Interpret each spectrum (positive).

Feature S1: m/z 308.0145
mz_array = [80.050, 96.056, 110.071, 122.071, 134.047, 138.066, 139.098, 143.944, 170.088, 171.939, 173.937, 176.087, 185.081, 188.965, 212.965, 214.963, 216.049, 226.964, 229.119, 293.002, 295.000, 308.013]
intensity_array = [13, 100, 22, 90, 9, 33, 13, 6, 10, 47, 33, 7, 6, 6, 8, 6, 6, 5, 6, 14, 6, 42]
ion = ["C5H6N+", "C4H6N3+", "C5H8N3+", "C6H8N3+", "C5H4N5+", "C6H8N3O+", "", "C4H3BrN+", "", "C5H3BrNO+", "", "", "", "C5H6BrN2O+", "C7H6BrN2O+", "", "", "", "", "", "", "precursor"]
Which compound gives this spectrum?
Likely formula C11H10BrN5O ([M+H]+, ion C11H11BrN5O+). Confidence 0.87. RT 5.5 min.

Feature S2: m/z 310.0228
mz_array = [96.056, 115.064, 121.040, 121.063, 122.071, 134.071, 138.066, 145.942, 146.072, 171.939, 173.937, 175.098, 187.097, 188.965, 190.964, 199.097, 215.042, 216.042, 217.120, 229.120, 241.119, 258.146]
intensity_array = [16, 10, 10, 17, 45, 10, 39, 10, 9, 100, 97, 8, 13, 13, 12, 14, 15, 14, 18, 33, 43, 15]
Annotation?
No formula scored well. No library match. RT 5.6 min.

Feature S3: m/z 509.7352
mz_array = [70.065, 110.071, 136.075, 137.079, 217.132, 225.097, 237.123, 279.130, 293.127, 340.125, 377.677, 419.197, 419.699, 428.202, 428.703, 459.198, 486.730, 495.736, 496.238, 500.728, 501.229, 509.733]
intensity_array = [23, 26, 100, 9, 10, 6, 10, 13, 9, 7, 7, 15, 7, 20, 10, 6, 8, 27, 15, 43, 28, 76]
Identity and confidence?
Low-mass fragments fit 70.065 C4H8N+. Often a marker: 70.065 (proline immonium); isomers are possible. No formula scored well. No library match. RT 5.7 min.

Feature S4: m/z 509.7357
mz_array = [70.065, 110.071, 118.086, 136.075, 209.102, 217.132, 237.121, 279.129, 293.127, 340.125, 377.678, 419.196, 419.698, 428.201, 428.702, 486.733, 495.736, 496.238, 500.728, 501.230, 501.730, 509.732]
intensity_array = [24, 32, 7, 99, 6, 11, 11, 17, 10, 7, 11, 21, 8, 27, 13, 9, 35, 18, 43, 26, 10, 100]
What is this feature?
Low-mass fragments fit 118.086 C5H12NO2+, 70.065 C4H8N+. Often a marker: 70.065 (proline immonium); isomers are possible. No formula scored well. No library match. RT 5.7 min.

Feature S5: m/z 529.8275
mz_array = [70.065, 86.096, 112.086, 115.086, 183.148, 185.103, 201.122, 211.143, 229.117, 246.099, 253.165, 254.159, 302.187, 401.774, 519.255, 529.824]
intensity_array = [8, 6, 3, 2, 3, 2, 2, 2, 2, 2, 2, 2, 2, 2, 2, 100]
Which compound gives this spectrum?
Low-mass fragments fit 115.086 C5H11N2O+, 86.096 C5H12N+, 70.065 C4H8N+. Often a marker: 86.096 (leucine or isoleucine immonium), 70.065 (proline immonium); isomers are possible. No formula scored well. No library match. RT 5.8 min.

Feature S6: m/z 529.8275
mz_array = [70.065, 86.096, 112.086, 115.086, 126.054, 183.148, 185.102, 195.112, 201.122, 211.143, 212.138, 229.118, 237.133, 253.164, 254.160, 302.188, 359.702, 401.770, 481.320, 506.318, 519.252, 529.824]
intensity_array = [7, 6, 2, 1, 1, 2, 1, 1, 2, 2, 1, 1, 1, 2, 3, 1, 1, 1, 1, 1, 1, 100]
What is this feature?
Low-mass fragments fit 115.086 C5H11N2O+, 86.096 C5H12N+, 70.065 C4H8N+. Often a marker: 86.096 (leucine or isoleucine immonium), 70.065 (proline immonium); isomers are possible. No formula scored well. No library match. RT 5.8 min.

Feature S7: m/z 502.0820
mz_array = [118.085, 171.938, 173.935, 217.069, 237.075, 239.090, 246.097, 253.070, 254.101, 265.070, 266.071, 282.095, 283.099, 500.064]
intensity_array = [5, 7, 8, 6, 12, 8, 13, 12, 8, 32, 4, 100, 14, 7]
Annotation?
Low-mass fragments fit 118.085 C5H12NO2+. Ranked ion formulas (unconfirmed): C20H24NO10S2+ 0.09. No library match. RT 5.9 min.

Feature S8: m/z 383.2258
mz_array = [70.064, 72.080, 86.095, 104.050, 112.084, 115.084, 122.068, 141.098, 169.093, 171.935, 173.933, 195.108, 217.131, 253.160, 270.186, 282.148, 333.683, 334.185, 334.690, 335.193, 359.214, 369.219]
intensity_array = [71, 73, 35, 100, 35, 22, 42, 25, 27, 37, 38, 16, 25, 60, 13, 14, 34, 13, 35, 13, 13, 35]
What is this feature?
Low-mass fragments fit 104.050 C7H6N+, 72.080 C4H10N+, 70.064 C4H8N+. Often a marker: 70.064 (proline immonium); isomers are possible. No formula scored well. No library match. RT 5.9 min.

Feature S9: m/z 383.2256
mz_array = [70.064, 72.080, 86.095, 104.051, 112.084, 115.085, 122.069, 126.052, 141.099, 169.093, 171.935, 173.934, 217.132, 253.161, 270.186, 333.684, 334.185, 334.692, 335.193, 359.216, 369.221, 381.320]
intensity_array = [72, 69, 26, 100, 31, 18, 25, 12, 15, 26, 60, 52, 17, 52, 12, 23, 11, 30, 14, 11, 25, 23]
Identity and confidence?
Low-mass fragments fit 72.080 C4H10N+, 70.064 C4H8N+. Often a marker: 70.064 (proline immonium); isomers are possible. No formula scored well. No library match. RT 6.0 min.

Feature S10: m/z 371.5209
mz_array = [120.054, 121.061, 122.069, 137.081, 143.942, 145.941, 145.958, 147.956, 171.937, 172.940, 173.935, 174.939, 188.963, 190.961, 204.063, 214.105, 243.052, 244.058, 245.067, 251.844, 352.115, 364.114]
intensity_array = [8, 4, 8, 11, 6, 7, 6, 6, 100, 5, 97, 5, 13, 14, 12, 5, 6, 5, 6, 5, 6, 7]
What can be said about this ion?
Reads as inorganic or metal-containing ion. Confidence 0.80. RT 6.0 min.

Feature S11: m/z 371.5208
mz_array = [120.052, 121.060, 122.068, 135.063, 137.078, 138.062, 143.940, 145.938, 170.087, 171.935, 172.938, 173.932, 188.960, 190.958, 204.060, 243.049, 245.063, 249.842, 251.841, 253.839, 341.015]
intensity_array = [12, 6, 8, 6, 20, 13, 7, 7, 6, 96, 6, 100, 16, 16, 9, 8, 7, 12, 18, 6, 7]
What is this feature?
Reads as inorganic or metal-containing ion. Confidence 0.80. RT 6.1 min.

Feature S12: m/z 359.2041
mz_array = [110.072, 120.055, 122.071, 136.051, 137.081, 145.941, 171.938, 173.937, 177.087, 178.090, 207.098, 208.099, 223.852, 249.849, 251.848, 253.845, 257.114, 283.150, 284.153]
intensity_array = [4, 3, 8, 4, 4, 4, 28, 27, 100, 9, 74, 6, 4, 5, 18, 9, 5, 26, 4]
ion = ["C5H8N3+", "", "C6H8N3+", "", "", "", "", "", "", "", "C7H15N2O5+", "", "", "", "", "", "", "C11H19N6O3+", ""]
What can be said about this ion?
The ion is C14H27N6O5+. Confidence 0.97. RT 6.6 min.
Possible structures for C14H28N6O6 [M+H-H2O]+ (probability): 30% COCN(CO)c1nc(N(COC)COC)nc(N(COC)COC)n1 | 70% other

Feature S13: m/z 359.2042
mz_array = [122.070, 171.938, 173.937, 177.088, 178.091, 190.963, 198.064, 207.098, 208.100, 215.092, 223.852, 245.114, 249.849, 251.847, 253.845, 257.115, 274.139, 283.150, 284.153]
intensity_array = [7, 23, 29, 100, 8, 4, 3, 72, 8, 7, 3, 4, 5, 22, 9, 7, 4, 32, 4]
ion = ["C6H8N3+", "", "", "", "", "", "", "C7H15N2O5+", "", "", "", "", "", "", "", "", "C11H20N3O5+", "C11H19N6O3+", ""]
What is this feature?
The ion is C14H27N6O5+. Class: Organonitrogen compounds. Confidence 0.97. RT 6.6 min.
Possible structures for C14H28N6O6 [M+H-H2O]+ (probability): 30% COCN(CO)c1nc(N(COC)COC)nc(N(COC)COC)n1 | 70% other

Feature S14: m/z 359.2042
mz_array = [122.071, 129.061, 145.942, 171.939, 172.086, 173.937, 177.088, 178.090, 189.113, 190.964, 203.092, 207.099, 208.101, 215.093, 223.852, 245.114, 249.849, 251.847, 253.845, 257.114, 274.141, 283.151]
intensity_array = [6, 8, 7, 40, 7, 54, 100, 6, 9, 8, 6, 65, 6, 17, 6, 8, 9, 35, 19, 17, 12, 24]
ion = ["C6H8N3+", "", "", "", "C10H10N3+", "", "", "", "", "", "C9H15O5+", "C7H15N2O5+", "", "", "", "", "", "", "", "", "C11H20N3O5+", "C11H19N6O3+"]
What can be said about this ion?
The ion is C14H27N6O5+. A better scan would help confirm this. Confidence 0.95. RT 6.6 min.
Possible structures for C14H28N6O6 [M+H-H2O]+ (probability): 30% COCN(CO)c1nc(N(COC)COC)nc(N(COC)COC)n1 | 70% other

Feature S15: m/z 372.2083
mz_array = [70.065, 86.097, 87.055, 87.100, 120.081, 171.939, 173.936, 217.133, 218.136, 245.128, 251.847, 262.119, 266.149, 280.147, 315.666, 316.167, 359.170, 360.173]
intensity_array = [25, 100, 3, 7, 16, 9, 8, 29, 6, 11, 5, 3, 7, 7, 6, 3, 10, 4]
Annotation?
Low-mass fragments fit 86.097 C5H12N+, 70.065 C4H8N+. Often a marker: 70.065 (proline immonium); isomers are possible. No formula scored well. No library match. RT 6.6 min.

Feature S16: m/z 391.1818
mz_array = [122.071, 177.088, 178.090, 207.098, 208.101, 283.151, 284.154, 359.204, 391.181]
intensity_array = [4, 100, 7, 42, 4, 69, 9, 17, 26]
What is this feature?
Ranked ion formulas (unconfirmed): C17H32N2O4PS+ 0.14. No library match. RT 6.6 min.

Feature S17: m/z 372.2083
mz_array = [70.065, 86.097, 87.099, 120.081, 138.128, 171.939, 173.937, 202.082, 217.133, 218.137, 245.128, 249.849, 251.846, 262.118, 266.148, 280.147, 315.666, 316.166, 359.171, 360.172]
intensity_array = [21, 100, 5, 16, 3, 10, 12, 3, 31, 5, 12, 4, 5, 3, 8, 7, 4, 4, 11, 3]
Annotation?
Low-mass fragments fit 86.097 C5H12N+, 70.065 C4H8N+. Often a marker: 86.097 (leucine or isoleucine immonium), 70.065 (proline immonium); isomers are possible. No formula scored well. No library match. RT 6.7 min.

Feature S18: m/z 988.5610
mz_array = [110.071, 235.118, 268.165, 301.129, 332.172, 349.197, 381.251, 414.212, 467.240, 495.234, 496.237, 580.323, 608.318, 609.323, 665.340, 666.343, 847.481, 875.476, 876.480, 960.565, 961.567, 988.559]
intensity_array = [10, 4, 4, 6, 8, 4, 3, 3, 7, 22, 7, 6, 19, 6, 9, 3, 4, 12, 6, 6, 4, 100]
ion = ["C5H8N3+", "", "", "", "", "", "", "", "", "", "", "", "", "", "", "", "", "", "", "C49H74N11O9+", "", "precursor"]
Identity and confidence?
Likely formula C50H73N11O10 ([M+H]+, ion C50H74N11O10+). Confidence 0.80. RT 6.7 min.

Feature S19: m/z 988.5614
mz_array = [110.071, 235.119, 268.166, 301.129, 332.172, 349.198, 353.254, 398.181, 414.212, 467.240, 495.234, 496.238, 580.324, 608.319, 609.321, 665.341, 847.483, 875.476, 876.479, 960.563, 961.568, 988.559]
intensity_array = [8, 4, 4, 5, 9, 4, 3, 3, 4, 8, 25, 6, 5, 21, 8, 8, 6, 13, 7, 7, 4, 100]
ion = ["C5H8N3+", "", "", "", "", "", "", "", "", "", "", "", "", "", "", "", "", "", "", "C49H74N11O9+", "", "precursor"]
Annotation?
Likely formula C50H73N11O10 ([M+H]+, ion C50H74N11O10+). Confidence 0.80. RT 6.7 min.

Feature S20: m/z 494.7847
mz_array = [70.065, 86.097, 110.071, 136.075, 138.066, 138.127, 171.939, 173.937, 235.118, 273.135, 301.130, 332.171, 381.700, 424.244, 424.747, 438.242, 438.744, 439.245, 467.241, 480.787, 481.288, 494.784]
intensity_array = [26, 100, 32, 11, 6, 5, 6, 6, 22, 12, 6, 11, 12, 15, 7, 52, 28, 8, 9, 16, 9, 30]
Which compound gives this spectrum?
Low-mass fragments fit 86.097 C5H12N+, 70.065 C4H8N+. Often a marker: 86.097 (leucine or isoleucine immonium), 70.065 (proline immonium); isomers are possible. No formula scored well. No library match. RT 6.7 min.

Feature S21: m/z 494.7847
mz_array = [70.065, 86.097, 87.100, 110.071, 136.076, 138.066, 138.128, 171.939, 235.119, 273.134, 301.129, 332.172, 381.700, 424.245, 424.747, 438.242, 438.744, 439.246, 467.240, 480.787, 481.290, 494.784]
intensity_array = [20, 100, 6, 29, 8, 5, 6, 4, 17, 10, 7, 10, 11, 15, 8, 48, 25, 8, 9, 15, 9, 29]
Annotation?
Low-mass fragments fit 86.097 C5H12N+, 70.065 C4H8N+. Often a marker: 86.097 (leucine or isoleucine immonium), 70.065 (proline immonium); isomers are possible. No formula scored well. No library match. RT 6.8 min.

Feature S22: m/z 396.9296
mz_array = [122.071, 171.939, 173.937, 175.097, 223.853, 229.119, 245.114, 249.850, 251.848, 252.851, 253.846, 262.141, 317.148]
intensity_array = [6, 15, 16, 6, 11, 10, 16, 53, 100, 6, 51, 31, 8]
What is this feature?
Reads as inorganic or metal-containing ion. Confidence 0.80. RT 6.8 min.

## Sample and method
Organism or sample type: Axinella (sponge)
Setting: Solomon Islands
Material: frozen sponge tissue
Extract: dichloromethane-methanol (1:1)
Method: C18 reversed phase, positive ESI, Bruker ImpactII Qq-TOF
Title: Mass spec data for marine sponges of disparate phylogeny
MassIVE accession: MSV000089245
